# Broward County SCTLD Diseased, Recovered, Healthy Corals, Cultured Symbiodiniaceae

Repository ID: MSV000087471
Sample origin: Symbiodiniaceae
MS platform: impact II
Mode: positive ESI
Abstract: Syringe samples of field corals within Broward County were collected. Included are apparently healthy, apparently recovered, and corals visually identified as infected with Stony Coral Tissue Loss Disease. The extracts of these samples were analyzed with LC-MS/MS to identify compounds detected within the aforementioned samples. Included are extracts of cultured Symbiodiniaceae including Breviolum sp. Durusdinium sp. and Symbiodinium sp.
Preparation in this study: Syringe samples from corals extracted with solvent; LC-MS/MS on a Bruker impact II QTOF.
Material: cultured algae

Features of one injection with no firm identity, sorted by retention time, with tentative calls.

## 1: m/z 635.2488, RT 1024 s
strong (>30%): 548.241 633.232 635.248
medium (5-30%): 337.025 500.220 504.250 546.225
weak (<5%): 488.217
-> Candidate ion formulas, none certain: C35H39O11+ 0.18.

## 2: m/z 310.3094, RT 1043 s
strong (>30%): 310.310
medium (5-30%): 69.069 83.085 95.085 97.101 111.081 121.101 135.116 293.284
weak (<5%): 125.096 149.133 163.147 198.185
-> Main product ions: 293.284 C20H37O+, 97.101 C7H13+, 95.085 C7H11+, 83.085 C6H11+. Likely formula C20H39NO ([M+H]+, ion C20H40NO+).

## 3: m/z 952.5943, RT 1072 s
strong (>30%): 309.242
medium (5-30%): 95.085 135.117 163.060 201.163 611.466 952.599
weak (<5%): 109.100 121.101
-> Low-mass fragments fit 135.117 C10H15+, 95.085 C7H11+.

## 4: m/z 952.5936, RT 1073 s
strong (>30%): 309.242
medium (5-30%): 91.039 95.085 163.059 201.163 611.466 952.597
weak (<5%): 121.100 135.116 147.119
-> Low-mass fragments fit 95.085 C7H11+, 91.039 C3H7O3+.

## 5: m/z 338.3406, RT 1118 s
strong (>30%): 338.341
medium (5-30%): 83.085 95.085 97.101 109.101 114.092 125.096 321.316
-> Likely formula C22H43NO ([M+H]+, ion C22H44NO+).

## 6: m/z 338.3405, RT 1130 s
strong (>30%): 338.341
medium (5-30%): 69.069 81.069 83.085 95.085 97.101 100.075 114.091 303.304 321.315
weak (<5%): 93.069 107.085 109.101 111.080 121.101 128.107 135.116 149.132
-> Losses from the precursor: NH3 to 321.315, H2O + NH3 to 303.304. Peaks explained: 321.315 C22H41O+, 97.101 C7H13+, 95.085 C7H11+, 83.085 C6H11+. Likely formula C22H43NO ([M+H]+, ion C22H44NO+).

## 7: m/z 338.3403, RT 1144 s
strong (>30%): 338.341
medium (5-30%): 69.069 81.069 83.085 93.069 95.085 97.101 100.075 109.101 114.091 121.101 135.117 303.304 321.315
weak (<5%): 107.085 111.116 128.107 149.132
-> Losses from the precursor: NH3 to 321.315, H2O + NH3 to 303.304. Likely formula C22H43NO ([M+H]+, ion C22H44NO+).

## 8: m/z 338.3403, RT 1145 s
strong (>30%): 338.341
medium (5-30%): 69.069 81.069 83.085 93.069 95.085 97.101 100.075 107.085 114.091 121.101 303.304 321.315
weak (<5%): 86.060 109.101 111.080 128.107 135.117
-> Losses from the precursor: NH3 to 321.315, H2O + NH3 to 303.304. Peaks explained: 321.315 C22H41O+, 83.085 C6H11+. Likely formula C22H43NO ([M+H]+, ion C22H44NO+).

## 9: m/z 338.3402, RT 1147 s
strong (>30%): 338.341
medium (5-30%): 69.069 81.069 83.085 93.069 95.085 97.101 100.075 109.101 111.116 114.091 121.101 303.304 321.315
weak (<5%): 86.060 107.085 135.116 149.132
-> Losses from the precursor: NH3 to 321.315, H2O + NH3 to 303.304. Assigned ions: 321.315 C22H41O+, 97.101 C7H13+, 95.085 C7H11+, 83.085 C6H11+. Likely formula C22H43NO ([M+H]+, ion C22H44NO+). Class: Fatty Acyls.

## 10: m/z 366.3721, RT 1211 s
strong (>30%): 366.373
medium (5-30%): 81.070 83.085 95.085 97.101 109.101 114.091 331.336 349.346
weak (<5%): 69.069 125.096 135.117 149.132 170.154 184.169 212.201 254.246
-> Losses from the precursor: NH3 to 349.346, H2O + NH3 to 331.336. Fragments: 349.346 C24H45O+, 97.101 C7H13+, 83.085 C6H11+. Likely formula C24H47NO ([M+H]+, ion C24H48NO+).

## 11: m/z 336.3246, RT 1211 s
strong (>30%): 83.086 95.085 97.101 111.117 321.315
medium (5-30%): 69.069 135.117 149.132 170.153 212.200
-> Fragments: 135.117 C10H15+, 111.117 C8H15+, 97.101 C7H13+, 95.085 C7H11+, 83.086 C6H11+, 69.069 C5H9+. Tentative composition C22H42NO+.

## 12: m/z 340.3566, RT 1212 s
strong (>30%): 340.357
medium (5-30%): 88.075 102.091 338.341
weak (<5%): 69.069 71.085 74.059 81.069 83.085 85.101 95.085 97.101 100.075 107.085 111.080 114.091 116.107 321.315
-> Main product ions: 102.091 C5H12NO+, 97.101 C7H13+, 88.075 C4H10NO+, 83.085 C6H11+. Ion formula C22H46NO+; adduct and structure open.

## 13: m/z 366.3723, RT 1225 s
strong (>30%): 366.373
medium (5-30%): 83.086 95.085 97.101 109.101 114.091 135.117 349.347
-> Losses from the precursor: NH3 to 349.347. Main product ions: 349.347 C24H45O+, 97.101 C7H13+, 83.086 C6H11+. Likely formula C24H47NO ([M+H]+, ion C24H48NO+).

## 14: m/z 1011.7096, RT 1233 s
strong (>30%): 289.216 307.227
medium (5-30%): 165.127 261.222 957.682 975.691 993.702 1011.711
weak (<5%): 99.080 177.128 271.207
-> Losses from the precursor: H2O to 993.702, 2 H2O to 975.691, 3 H2O to 957.682.

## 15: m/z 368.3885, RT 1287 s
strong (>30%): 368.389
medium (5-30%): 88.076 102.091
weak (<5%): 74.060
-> Peaks explained: 102.091 C5H12NO+, 88.076 C4H10NO+, 74.060 C3H8NO+. Likely formula C24H49NO ([M+H]+, ion C24H50NO+).
Possible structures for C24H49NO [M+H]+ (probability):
tetracosanamide, CCCCCCCCCCCCCCCCCCCCCCCC(N)=O: 0.46
something else: 0.54

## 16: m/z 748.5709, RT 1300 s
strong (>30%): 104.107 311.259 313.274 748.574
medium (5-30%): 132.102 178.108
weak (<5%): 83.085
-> Peaks explained: 313.274 C19H37O3+, 311.259 C19H35O3+, 132.102 C6H14NO2+, 104.107 C5H14NO+. Likely formula C44H77NO8 ([M+H]+, ion C44H78NO8+).

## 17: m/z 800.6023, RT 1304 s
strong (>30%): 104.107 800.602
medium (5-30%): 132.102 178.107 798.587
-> Main product ions: 178.107 C7H16NO4+, 132.102 C6H14NO2+, 104.107 C5H14NO+. Tentative composition C48H82NO8+.

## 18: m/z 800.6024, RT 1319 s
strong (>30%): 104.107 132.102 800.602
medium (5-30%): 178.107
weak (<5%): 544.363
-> Tentative composition C48H82NO8+.

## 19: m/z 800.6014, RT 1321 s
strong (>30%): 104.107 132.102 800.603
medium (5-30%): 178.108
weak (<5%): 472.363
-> Fragments: 178.108 C7H16NO4+, 132.102 C6H14NO2+, 104.107 C5H14NO+. Tentative composition C48H82NO8+.

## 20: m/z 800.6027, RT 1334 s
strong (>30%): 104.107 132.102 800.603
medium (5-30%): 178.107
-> Main product ions: 178.107 C7H16NO4+, 132.102 C6H14NO2+, 104.107 C5H14NO+. Tentative composition C48H82NO8+.

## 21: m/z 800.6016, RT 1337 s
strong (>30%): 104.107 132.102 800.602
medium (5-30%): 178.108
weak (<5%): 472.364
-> Fragments: 178.108 C7H16NO4+, 132.102 C6H14NO2+, 104.107 C5H14NO+. Tentative composition C48H82NO8+.

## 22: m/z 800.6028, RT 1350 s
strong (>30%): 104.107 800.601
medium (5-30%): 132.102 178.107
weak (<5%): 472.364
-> Assigned ions: 178.107 C7H16NO4+, 132.102 C6H14NO2+, 104.107 C5H14NO+. Tentative composition C48H82NO8+.

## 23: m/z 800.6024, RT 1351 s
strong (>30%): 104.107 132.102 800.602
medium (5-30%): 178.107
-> Main product ions: 178.107 C7H16NO4+, 132.102 C6H14NO2+, 104.107 C5H14NO+. Tentative composition C48H82NO8+.

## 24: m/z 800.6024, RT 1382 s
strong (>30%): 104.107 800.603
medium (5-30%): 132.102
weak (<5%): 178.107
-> Fragments: 132.102 C6H14NO2+, 104.107 C5H14NO+. Tentative composition C48H82NO8+.

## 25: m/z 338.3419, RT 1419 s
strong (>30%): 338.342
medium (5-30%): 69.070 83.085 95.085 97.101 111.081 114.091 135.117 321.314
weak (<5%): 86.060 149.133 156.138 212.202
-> Losses from the precursor: NH3 to 321.314. Main product ions: 97.101 C7H13+, 83.085 C6H11+. Likely formula C22H43NO ([M+H]+, ion C22H44NO+).
